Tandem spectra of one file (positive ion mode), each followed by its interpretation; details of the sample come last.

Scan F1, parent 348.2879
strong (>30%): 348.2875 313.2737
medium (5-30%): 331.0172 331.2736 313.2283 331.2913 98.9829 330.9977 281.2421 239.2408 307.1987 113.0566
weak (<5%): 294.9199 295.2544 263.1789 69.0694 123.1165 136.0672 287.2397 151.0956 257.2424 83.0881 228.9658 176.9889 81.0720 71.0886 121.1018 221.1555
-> By mass alone: 123.1165 C9H15+, 121.1018 C9H13+, 69.0694 C5H9+. It comes off at 123 s.

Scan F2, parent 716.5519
strong (>30%): 716.5543 [precursor]
medium (5-30%): 503.3059 [C22H47O12+]
weak (<5%): 133.0868 [C6H13O3+] 177.1131 [C8H17O4+] 699.5334 657.3708 656.4236 184.0730 89.0600 [C4H9O2+] 459.2841 309.1918 [C14H29O7+] 221.1402 415.2520 533.3904 265.1693 533.3703
-> [M+NH4]+ of C36H74O12; a weak lead is CCCCCCCCCCCCCCOCCOCCOCCOCCOCCOCCOCCOCCOCCOCCOCCO or something close to it. Likely class: Organooxygen compounds. This scan alone may not settle the call. Estimated probability 0.56. It comes off at 131 s.
Structure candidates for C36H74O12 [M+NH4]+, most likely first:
- CCCCCCCCCCCCCCOCCOCCOCCOCCOCCOCCOCCOCCOCCOCCOCCO, p=0.56
- none of these, p=0.44

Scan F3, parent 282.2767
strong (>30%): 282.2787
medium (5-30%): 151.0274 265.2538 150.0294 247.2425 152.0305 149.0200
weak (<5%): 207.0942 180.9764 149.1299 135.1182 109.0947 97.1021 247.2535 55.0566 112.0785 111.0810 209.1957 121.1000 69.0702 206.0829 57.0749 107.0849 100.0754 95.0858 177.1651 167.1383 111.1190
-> Ion formula probably C18H36NO+. It comes off at 168 s.

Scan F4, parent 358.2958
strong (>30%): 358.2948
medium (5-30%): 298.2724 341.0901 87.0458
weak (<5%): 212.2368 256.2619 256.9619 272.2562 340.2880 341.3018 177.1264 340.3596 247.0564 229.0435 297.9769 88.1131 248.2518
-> The ion is C20H40NO4+. It comes off at 174 s.

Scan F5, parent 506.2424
strong (>30%): 489.2168 [C23H39O7P2+ loss of NH3] 377.0914 [C15H23O7P2+ loss of C8H19N] 433.1551 [C19H31O7P2+ loss of C4H11N] 321.0290 [C11H15O7P2+ loss of C12H27N]
medium (5-30%): 506.2426 [precursor] 147.0195 [C5H8O3P+]
weak (<5%): 335.1743 241.0624 365.3075 184.0711 279.1137 104.1068
-> Ion C23H42NO7P2+, likely [M+NH4]+ of C23H38O7P2; structure open. Estimated probability 0.81. It comes off at 137 s.
Structure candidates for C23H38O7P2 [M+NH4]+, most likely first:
- CC(C)(C)c1cc(C(C)(C)C)c(OP2OCC3(CO2)COP(=O)(O)OC3)c(C(C)(C)C)c1 (in silico), p=0.18
- none of these, p=0.82

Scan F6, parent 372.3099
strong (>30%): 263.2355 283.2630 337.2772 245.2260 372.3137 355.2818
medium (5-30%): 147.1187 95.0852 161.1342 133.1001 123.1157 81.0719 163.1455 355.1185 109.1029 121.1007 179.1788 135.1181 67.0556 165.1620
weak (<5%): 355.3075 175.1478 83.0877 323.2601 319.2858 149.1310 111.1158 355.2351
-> Losses from the precursor: NH3 to 355.2818. By mass alone: 121.1007 C9H13+, 95.0852 C7H11+. It comes off at 141 s.

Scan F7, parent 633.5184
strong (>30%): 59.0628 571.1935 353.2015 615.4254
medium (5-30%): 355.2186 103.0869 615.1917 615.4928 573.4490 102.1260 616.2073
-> Ion formula probably C38H69N2O5+. Another ion of the same compound would help confirm this. It comes off at 175 s.

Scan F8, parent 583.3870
strong (>30%): 219.1740 [C15H23O+] 583.3869 [precursor] 525.3740
medium (5-30%): 524.3678 184.0722 [C7H10N3O3+]
weak (<5%): 507.3647 203.1422
-> Ion formula probably C33H51N4O5+. Estimated probability 0.57. It comes off at 154 s.
Structure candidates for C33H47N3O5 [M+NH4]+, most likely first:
- CC(C)(C)c1cc(Cn2c(=O)[nH]c(=O)n(Cc3cc(C(C)(C)C)c(O)c(C(C)(C)C)c3)c2=O)cc(C(C)(C)C)c1O, p=0.46
- none of these, p=0.54

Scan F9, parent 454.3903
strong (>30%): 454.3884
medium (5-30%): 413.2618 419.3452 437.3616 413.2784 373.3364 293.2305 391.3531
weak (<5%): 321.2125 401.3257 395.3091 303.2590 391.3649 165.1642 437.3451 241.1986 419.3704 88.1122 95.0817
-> Losses from the precursor: NH3 to 437.3616. By mass alone: 165.1642 C12H21+. It comes off at 174 s.

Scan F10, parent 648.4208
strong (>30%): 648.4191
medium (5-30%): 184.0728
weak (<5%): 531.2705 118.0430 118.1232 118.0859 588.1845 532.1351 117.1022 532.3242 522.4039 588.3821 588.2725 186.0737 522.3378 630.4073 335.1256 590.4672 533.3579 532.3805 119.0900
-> By mass alone: 118.1232 C6H16NO+, 118.0859 C5H12NO2+, 117.1022 C5H13N2O+. It comes off at 127 s.

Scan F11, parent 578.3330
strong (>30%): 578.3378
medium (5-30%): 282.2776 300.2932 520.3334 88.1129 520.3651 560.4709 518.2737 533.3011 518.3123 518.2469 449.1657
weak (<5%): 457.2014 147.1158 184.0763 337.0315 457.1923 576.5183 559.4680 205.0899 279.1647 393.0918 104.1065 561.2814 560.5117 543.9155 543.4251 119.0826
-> Losses from the precursor: C2H4O2 to 518.3123. By mass alone: 104.1065 C5H14NO+, 88.1129 C5H14N+. It comes off at 121 s.

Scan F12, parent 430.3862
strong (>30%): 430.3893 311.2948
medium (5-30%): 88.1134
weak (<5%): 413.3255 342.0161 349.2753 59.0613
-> Candidate ion formulas, none certain: C25H52NO4+, score 0.17. It comes off at 179 s.

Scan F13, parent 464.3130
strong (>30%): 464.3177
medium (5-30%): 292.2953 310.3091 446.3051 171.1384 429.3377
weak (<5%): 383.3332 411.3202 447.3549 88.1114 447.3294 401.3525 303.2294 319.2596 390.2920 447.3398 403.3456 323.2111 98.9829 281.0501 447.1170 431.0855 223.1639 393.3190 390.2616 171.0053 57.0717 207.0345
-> By mass alone: 171.1384 C10H19O2+, 88.1114 C5H14N+. It comes off at 133 s.

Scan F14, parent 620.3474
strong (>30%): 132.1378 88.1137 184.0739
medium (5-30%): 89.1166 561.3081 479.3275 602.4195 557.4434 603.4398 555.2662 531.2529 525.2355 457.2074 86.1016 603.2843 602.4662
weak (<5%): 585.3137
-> Losses from the precursor: C2H8NO4P to 479.3275. By mass alone: 132.1378 C7H18NO+. It comes off at 131 s.

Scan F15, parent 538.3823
strong (>30%): 538.3867 [precursor]
medium (5-30%): 184.0727 [C5H15NO4P+] 521.4225 520.3754 [C27H55NO6P+ loss of H2O] 503.4120
weak (<5%): 283.2641 [C18H35O2+] 467.3819 104.1091 223.1677 [C14H23O2+] 480.2610 485.3976 391.3579 [C26H47O2+ loss of CH10NO5P] 536.6805 457.4097 251.1996 349.3121
-> A weak lead: LPC 19:0, C27H56NO7P, [M+H]+. Estimated probability 0.70. It comes off at 169 s.

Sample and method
Method: QTOF positive mode
Run type: standard
Material: pooled human plasma standard
Project: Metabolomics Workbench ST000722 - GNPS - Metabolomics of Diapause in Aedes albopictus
Tags: Metabolomics Workbench, ST000722, MS analysis
Accession: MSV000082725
